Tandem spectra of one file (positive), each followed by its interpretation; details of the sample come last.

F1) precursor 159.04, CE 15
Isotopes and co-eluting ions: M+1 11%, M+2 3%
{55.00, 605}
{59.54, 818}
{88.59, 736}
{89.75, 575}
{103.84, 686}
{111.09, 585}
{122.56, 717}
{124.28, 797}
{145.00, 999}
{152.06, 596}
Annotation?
Best ion formula, uncertain: C10H7O2+. The call may need more than this one scan. Retention time: 1100 s.

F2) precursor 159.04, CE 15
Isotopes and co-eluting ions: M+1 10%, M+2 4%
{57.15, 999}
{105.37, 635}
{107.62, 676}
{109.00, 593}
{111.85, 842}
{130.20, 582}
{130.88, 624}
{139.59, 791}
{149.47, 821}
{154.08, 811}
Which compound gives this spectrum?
Best ion formula, uncertain: C10H7O2+. The call may need more than this one scan. Retention time: 1111 s.

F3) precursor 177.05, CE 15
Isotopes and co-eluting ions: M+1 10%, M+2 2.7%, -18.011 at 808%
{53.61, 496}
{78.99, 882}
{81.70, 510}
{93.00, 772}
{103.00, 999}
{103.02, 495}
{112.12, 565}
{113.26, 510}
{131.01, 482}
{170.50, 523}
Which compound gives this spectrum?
Best ion formula, uncertain: C10H9O3+. The call may need more than this one scan. Retention time: 1114 s.

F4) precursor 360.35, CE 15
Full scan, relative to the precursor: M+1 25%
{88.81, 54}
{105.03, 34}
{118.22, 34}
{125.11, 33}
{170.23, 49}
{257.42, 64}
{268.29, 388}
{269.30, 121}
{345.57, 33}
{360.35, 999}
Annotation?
Best ion formula, uncertain: C21H46NO3+. The call may need more than this one scan. Retention time: 1123 s.

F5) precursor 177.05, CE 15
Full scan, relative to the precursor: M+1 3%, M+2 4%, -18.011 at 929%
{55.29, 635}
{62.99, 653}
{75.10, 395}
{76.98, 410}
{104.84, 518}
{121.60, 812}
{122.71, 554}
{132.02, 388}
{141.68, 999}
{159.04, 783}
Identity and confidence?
Best ion formula, uncertain: C10H9O3+. The call may need more than this one scan. Retention time: 1125 s.

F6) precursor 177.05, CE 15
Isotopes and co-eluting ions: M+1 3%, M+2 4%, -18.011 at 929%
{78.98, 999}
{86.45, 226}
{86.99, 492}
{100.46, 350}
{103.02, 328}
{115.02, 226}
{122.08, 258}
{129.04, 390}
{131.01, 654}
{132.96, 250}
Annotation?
Best ion formula, uncertain: C10H9O3+. The call may need more than this one scan. Retention time: 1125 s.

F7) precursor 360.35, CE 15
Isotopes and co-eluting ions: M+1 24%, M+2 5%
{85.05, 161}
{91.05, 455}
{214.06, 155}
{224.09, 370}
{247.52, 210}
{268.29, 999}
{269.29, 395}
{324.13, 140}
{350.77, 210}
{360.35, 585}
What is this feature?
Best ion formula, uncertain: C21H46NO3+. The call may need more than this one scan. Retention time: 1144 s.

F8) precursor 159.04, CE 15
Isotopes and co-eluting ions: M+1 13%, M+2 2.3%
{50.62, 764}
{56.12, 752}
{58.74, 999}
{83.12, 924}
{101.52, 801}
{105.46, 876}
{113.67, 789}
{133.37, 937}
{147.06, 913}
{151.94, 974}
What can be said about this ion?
Best ion formula, uncertain: C10H7O2+. The call may need more than this one scan. Retention time: 1183 s.

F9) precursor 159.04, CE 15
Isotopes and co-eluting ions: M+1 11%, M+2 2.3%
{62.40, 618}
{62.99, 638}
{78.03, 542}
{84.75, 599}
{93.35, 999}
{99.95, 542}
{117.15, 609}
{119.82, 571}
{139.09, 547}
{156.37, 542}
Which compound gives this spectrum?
Best ion formula, uncertain: C10H7O2+. The call may need more than this one scan. Retention time: 1193 s.

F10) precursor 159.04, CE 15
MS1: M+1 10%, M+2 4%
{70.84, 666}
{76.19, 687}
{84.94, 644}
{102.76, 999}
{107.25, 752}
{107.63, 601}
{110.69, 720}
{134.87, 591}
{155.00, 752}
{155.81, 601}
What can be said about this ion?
Best ion formula, uncertain: C10H7O2+. The call may need more than this one scan. Retention time: 1204 s.

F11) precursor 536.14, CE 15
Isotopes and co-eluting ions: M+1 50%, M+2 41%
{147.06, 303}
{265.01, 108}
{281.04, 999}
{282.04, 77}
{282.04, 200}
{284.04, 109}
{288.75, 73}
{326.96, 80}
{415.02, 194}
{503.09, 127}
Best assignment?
Best ion formula, uncertain: C24H26NO13+. The call may need more than this one scan. Estimated probability 0.74. Retention time: 1278 s.

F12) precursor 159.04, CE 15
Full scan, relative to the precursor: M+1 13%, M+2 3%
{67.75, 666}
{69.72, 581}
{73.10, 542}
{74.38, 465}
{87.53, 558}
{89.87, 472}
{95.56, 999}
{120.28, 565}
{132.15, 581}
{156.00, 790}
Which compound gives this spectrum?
Best ion formula, uncertain: C10H7O2+. The call may need more than this one scan. Retention time: 1388 s.

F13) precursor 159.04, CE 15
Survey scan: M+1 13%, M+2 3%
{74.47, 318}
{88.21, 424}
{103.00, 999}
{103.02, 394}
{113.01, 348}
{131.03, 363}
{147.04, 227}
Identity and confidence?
Best ion formula, uncertain: C10H7O2+. The call may need more than this one scan. Retention time: 1388 s.

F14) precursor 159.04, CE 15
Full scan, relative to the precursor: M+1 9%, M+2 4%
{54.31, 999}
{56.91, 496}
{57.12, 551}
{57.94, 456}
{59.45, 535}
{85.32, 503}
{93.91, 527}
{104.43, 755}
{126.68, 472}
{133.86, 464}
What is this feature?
Best ion formula, uncertain: C10H7O2+. The call may need more than this one scan. Retention time: 1399 s.

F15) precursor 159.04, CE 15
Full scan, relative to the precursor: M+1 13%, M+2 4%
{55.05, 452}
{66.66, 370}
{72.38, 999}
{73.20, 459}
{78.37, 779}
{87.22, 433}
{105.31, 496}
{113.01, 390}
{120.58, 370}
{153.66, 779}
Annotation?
Best ion formula, uncertain: C10H7O2+. The call may need more than this one scan. Retention time: 1440 s.

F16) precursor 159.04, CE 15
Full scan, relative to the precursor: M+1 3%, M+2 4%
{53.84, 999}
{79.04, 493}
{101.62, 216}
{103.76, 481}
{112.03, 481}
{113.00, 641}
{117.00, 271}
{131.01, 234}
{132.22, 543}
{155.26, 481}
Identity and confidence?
Best ion formula, uncertain: C10H7O2+. The call may need more than this one scan. Retention time: 1492 s.

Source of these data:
Instrument: Waters SYNAPT G2-S
